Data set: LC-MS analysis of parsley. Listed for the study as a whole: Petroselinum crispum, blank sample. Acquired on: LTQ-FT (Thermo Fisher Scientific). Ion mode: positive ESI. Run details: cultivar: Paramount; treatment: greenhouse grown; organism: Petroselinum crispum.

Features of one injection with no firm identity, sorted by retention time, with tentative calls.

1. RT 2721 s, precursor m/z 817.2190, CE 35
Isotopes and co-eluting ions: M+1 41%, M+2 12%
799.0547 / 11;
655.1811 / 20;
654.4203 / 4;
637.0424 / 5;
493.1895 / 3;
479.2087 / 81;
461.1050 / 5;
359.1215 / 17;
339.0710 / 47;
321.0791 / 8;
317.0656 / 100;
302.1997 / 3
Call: Best ion formula, uncertain: C38H41O20+.
Annotated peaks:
  655.1811 C36H31O12+
  479.2087 C28H31O7+
  339.0710 C15H15O9+
  317.0656 C16H13O7+

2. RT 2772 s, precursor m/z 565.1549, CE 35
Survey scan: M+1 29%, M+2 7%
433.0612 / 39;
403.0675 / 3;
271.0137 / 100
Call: Best ion formula, uncertain: C26H29O14+. This scan alone may not settle the call.

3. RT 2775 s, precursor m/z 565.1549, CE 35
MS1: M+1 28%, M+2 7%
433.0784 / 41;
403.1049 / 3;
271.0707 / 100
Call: Best ion formula, uncertain: C26H29O14+. This scan alone may not settle the call. Some main peaks are unassigned, so the spectrum may be mixed.
